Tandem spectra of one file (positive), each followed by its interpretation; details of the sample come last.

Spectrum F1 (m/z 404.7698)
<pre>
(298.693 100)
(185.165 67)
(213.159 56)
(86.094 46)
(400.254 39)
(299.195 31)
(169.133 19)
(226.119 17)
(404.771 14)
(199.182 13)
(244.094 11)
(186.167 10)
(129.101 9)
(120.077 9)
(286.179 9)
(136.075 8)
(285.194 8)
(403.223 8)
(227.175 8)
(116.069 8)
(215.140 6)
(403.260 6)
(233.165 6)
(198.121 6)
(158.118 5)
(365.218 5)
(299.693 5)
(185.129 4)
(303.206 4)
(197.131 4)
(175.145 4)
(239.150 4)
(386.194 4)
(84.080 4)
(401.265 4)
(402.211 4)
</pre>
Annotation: By mass alone: 158.118 C8H16NO2+, 116.069 C5H10NO2+. Retention 170 s.

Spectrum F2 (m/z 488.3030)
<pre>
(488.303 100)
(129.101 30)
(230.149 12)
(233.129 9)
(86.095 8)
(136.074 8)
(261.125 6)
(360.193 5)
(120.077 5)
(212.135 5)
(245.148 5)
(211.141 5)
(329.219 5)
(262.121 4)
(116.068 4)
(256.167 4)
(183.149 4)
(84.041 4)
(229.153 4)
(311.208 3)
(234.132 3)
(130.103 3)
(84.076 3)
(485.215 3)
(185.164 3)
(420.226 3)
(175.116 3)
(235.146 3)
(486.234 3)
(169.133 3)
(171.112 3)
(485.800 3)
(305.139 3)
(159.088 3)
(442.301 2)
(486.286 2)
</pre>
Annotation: By mass alone: 171.112 C8H15N2O2+, 169.133 C9H17N2O+. Retention 171 s.

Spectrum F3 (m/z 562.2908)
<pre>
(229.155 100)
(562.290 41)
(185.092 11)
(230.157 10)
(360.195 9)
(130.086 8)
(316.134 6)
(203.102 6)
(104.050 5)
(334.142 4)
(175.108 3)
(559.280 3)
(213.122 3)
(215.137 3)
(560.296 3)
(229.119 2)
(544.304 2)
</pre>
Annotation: Ion C24H44N5O8S+, likely [M+H]+ of C24H43N5O8S; structure open. Retention 175 s.
Peak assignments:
130.086 C6H12NO2+
185.092 C8H13N2O3+
203.102 C8H15N2O4+
229.155 C11H21N2O3+
334.142 C13H24N3O5S+
360.195 C16H30N3O4S+
562.290 C24H44N5O8S+ (precursor)

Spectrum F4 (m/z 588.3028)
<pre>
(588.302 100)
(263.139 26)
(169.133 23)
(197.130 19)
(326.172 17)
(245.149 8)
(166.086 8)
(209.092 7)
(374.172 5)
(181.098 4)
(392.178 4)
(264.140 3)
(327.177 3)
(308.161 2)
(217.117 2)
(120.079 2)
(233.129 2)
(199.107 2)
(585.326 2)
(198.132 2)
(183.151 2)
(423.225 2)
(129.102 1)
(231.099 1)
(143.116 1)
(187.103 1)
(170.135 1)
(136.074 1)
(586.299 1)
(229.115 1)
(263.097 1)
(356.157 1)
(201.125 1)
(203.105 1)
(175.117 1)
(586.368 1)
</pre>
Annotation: [M+H]+ of C29H41N5O8; probably CC(C)C(NC(=O)C1CCCN1)C(=O)NC(CCC(=O)O)C(=O)N1CCCC1C(=O)NC(Cc1ccccc1)C(=O)O or a near isomer. Retention 178 s.
Structure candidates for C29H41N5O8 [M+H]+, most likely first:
CC(C)C(NC(=O)C1CCCN1)C(=O)NC(CCC(=O)O)C(=O)N1CCCC1C(=O)NC(Cc1ccccc1)C(=O)O: 78%
something else: 22%
Peak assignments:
120.079 C8H10N+
129.102 C6H13N2O+
136.074 C8H10NO+
166.086 C9H12NO2+
169.133 C9H17N2O+
199.107 C9H15N2O3+
209.092 C10H13N2O3+
217.117 C9H17N2O4+
245.149 C11H21N2O4+
263.097 C8H15N4O6+
263.139 C14H19N2O3+
374.172 C21H26O6+•
392.178 C19H26N3O6+
588.302 C29H42N5O8+ (precursor)

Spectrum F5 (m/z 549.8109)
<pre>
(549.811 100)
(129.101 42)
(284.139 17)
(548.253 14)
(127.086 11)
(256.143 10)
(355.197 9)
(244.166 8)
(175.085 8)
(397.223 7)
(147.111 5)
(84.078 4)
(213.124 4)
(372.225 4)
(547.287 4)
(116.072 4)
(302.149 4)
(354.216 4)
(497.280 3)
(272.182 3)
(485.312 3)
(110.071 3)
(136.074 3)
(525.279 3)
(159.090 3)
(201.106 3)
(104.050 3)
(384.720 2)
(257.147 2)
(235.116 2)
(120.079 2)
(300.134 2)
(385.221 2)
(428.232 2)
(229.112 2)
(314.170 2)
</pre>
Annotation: By mass alone: 110.071 C5H8N3+, 104.050 C7H6N+. Retention 178 s.

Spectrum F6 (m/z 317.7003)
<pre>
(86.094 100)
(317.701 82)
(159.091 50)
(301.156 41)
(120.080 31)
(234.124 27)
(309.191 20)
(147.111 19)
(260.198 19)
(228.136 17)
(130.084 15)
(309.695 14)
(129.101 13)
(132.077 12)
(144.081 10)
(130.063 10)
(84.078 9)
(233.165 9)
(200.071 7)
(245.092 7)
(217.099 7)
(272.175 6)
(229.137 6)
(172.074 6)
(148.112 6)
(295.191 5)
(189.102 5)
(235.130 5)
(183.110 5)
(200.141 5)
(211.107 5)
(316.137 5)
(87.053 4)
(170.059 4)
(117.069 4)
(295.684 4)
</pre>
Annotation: No confident match or formula. Retention 181 s.

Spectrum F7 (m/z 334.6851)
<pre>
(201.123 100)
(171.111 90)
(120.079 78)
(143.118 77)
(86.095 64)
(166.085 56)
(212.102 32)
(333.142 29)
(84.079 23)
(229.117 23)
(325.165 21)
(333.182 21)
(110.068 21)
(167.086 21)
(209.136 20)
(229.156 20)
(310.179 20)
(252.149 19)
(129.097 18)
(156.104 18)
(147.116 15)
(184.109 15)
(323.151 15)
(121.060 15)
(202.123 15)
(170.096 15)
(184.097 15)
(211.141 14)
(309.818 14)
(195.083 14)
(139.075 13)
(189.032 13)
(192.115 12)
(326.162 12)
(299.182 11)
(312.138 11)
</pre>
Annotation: Not annotated. Retention 184 s.

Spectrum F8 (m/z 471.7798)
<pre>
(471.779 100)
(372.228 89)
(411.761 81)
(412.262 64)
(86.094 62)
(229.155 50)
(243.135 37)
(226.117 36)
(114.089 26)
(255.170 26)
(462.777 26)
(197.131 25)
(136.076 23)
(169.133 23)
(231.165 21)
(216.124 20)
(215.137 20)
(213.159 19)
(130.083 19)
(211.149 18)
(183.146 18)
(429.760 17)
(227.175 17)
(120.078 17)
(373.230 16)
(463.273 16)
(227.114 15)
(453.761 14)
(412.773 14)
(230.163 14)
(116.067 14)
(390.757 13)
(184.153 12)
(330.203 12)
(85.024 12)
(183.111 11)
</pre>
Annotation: By mass alone: 169.133 C9H17N2O+, 136.076 C8H10NO+. Retention 186 s.

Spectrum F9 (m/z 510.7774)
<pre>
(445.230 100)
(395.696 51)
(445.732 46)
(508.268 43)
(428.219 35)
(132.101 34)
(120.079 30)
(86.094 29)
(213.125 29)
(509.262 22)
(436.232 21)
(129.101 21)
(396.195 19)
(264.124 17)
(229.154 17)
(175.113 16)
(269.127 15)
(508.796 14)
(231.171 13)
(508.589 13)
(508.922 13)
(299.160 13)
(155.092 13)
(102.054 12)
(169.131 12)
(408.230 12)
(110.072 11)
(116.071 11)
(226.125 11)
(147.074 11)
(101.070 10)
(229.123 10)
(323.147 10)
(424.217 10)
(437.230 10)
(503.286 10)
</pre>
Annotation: By mass alone: 155.092 C6H11N4O+, 132.101 C6H14NO2+, 116.071 C5H10NO2+, 101.070 C4H9N2O+. Retention 186 s.

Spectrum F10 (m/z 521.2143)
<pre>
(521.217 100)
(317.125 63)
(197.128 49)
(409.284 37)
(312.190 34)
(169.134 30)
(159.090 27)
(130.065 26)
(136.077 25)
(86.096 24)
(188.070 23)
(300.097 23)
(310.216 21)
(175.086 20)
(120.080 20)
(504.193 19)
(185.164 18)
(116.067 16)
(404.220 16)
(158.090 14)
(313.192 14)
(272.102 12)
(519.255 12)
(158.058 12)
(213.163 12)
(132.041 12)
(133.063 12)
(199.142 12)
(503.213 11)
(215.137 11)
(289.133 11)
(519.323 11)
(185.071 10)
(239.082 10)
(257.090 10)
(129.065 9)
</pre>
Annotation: Candidate ion formulas, none certain: C26H37N2O5S2+ (score 0.15, explains 83%). By mass alone: 169.134 C9H17N2O+, 159.090 C10H11N2+, 130.065 C9H8N+, 129.065 C5H9N2O2+, 120.080 C8H10N+, 86.096 C5H12N+. Retention 187 s.

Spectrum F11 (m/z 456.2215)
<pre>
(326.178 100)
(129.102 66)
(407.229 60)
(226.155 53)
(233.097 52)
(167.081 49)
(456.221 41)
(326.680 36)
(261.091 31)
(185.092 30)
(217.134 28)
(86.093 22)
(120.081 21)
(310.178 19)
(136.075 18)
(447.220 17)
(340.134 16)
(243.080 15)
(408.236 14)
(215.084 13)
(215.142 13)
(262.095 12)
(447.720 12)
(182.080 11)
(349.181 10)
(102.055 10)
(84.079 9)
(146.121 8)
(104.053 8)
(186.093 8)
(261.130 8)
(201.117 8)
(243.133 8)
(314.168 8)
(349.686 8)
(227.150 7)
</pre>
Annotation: By mass alone: 167.081 C8H11N2O2+, 102.055 C4H8NO2+. Retention 190 s.

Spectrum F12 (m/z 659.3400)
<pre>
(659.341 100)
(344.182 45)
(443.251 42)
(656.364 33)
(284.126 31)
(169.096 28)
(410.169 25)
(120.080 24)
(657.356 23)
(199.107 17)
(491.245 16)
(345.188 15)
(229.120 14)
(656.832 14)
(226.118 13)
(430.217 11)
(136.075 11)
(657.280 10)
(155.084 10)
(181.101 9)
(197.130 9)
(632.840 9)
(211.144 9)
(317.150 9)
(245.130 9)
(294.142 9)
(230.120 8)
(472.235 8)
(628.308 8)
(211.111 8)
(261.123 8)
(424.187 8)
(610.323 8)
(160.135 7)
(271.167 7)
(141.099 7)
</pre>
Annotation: Best ion formula, uncertain: C32H47N6O9+. Retention 198 s.
Peak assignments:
120.080 C8H10N+
136.075 C8H10NO+
155.084 C12H11+
169.096 C8H13N2O2+
181.101 C14H13+
199.107 C9H15N2O3+
211.111 C15H15O+
211.144 C11H19N2O2+
226.118 C10H16N3O3+
261.123 C14H17N2O3+
410.169 C22H24N3O5+
430.217 C19H32N3O8+
443.251 C25H35N2O5+
472.235 C29H32N2O4+•
491.245 C19H35N6O9+
659.341 C32H47N6O9+ (precursor)

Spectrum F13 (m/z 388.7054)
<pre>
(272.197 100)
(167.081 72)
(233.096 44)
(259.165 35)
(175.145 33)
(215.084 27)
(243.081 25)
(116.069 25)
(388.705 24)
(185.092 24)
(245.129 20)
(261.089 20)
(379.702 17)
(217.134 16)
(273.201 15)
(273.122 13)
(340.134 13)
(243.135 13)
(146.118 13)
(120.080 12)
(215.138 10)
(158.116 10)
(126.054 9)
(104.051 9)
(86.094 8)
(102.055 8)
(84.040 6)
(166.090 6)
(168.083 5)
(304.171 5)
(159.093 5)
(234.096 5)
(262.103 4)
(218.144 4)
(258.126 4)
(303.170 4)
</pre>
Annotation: By mass alone: 167.081 C8H11N2O2+, 146.118 C7H16NO2+, 126.054 C6H8NO2+, 120.080 C8H10N+, 102.055 C4H8NO2+. Retention 202 s.

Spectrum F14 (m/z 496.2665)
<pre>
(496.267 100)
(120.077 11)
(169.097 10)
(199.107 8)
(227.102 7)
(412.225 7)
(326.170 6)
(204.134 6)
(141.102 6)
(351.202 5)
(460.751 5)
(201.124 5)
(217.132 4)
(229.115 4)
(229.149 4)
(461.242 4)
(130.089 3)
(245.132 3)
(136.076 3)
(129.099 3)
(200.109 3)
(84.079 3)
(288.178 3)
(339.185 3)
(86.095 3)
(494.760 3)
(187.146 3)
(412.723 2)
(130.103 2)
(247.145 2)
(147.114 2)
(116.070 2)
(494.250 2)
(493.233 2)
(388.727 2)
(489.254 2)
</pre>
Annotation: By mass alone: 169.097 C8H13N2O2+, 141.102 C7H13N2O+, 116.070 C5H10NO2+. Retention 209 s.

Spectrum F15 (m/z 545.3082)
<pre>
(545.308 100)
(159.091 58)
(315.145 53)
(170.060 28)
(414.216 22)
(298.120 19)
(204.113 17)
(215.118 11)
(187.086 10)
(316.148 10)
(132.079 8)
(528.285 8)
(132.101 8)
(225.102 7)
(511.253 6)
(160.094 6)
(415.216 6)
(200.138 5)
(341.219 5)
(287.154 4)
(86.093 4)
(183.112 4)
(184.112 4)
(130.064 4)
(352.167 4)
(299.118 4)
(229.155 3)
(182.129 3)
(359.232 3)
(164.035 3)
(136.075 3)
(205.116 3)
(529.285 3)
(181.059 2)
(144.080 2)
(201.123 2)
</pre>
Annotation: Ion C27H41N6O6+, likely [M+H]+ of C27H40N6O6; structure open. Retention 210 s.
Structure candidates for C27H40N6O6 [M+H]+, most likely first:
CC(C)CC(NC(=O)C(NC(=O)C(CCC(N)=O)NC(=O)C(N)Cc1c[nH]c2ccccc12)C(C)C)C(=O)O (in silico): 12%
CCC(C)C(NC(=O)C(NC(=O)C(CCC(N)=O)NC(=O)C(N)Cc1c[nH]c2ccccc12)C(C)C)C(=O)O (in silico): 7%
something else: 81%
Peak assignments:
132.079 C9H10N+
132.101 C6H14NO2+
136.075 C8H10NO+
144.080 C10H10N+
159.091 C10H11N2+
164.035 C8H6NO3+
170.060 C11H8NO+
182.129 C9H16N3O+
183.112 C9H15N2O2+
184.112 C13H14N+
187.086 C11H11N2O+
201.123 C9H17N2O3+
204.113 C11H14N3O+
215.118 C13H15N2O+
225.102 C14H13N2O+
229.155 C11H21N2O3+
287.154 C20H19N2+
299.118 C20H15N2O+
315.145 C16H19N4O3+
359.232 C21H31N2O3+
414.216 C26H28N3O2+
545.308 C27H41N6O6+ (precursor)

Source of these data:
Organism or sample type: Mus musculus
Mass spectrometer: maXis
Preparation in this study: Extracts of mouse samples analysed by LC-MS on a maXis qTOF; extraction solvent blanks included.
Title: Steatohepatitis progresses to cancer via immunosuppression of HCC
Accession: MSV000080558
